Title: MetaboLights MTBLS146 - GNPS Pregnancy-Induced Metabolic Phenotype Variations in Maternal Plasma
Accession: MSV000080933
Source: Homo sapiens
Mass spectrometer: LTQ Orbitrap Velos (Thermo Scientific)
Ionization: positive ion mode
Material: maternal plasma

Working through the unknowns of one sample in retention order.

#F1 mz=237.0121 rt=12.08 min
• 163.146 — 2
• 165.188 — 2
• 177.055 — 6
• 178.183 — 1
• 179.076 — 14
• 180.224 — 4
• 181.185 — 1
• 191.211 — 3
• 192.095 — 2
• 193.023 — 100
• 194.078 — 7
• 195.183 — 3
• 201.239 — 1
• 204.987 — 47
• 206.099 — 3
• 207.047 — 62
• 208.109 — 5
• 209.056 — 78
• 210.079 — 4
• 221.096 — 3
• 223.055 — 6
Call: Reads as inorganic or metal-containing ion. This scan alone may not settle the call. Confidence 0.78.

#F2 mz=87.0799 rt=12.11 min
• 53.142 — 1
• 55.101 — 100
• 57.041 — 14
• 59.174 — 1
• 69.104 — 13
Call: Ion formula probably C5H11O+. This scan alone may not settle the call. Some main peaks are unassigned, so the spectrum may be mixed.

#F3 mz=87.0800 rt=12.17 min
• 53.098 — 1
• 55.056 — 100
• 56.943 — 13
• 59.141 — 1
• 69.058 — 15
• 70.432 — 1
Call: Likely formula C5H10O ([M+H]+, ion C5H11O+). Class: Organooxygen compounds. This scan alone may not settle the call. Confidence 0.89.
Assigned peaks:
- 55.056 C4H7+ loss of CH4O
Ranked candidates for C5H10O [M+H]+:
- Isovaleraldehyde, CC(C)CC=O 14%
- 2-methylbutanal, CCC(C)C=O 7%
- 2-methyl-3-buten-2-ol, C=CC(C)(C)O 5%
- 2-penten-1-ol, CCC=CCO 3%
- not listed 71%

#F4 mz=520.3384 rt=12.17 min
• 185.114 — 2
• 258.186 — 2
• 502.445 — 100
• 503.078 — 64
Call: Ion formula probably C26H51NO7P+. This scan alone may not settle the call. Some main peaks are unassigned, so the spectrum may be mixed.

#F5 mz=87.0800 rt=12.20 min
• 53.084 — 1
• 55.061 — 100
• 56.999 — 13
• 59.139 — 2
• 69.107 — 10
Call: Ion formula probably C5H11O+. This scan alone may not settle the call. Some main peaks are unassigned, so the spectrum may be mixed.

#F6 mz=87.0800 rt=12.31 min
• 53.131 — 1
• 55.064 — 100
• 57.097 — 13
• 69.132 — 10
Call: Ion formula probably C5H11O+. This scan alone may not settle the call. Some main peaks are unassigned, so the spectrum may be mixed.

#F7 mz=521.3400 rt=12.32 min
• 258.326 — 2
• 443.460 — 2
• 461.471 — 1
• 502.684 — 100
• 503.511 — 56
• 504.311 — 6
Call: Ion formula probably C26H51NO7P+. The selected precursor is its M+1 isotope peak.

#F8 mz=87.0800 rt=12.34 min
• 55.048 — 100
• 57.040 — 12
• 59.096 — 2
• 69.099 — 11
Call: Ion formula probably C5H11O+. This scan alone may not settle the call. Some main peaks are unassigned, so the spectrum may be mixed.

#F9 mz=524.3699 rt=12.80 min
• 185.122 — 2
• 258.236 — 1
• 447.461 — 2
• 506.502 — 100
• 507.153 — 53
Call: Ion formula probably C26H55NO7P+. This scan alone may not settle the call. Some main peaks are unassigned, so the spectrum may be mixed.

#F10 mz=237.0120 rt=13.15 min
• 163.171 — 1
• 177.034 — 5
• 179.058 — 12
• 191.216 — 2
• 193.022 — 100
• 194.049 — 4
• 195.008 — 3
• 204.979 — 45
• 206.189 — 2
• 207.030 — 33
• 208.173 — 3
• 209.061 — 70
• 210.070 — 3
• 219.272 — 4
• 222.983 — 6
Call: Reads as inorganic or metal-containing ion. This scan alone may not settle the call. Confidence 0.78.

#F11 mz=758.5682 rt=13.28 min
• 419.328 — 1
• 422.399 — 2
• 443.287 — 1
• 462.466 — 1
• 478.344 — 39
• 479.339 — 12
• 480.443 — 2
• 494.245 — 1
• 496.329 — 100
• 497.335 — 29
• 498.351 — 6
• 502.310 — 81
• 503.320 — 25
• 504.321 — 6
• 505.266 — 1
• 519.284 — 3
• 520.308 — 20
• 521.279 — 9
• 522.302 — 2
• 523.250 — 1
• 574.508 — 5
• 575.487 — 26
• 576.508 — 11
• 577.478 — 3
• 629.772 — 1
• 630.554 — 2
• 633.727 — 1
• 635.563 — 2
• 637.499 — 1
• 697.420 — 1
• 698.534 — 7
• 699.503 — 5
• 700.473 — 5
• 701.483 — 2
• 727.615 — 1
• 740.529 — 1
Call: The ion is C42H81NO8P+.

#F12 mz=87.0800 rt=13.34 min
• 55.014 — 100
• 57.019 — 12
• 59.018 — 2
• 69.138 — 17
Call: The ion is C5H11O+. This scan alone may not settle the call. Some main peaks are unassigned, so the spectrum may be mixed.

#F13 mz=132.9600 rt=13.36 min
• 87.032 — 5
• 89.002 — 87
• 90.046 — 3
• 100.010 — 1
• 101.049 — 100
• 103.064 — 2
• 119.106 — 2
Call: Reads as inorganic or metal-containing ion. This scan alone may not settle the call. Confidence 0.78.

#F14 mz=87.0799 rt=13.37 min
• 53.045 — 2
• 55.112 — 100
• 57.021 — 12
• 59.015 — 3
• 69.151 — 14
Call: Ion formula probably C5H11O+. This scan alone may not settle the call. Some main peaks are unassigned, so the spectrum may be mixed.

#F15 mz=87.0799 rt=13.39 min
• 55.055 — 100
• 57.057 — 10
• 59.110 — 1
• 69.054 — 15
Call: Likely formula C5H10O ([M+H]+, ion C5H11O+). Class: Organooxygen compounds. This scan alone may not settle the call. Confidence 0.93.
Assigned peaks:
- 55.055 C4H7+ loss of CH4O
Ranked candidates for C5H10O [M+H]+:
- Pentanal, CCCCC=O 6%
- 2-Pentanone, CCCC(C)=O 5%
- Isovaleraldehyde, CC(C)CC=O 4%
- not listed 85%

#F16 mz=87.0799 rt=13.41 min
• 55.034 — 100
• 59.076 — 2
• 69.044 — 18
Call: Ion formula probably C5H11O+. This scan alone may not settle the call. Some main peaks are unassigned, so the spectrum may be mixed.
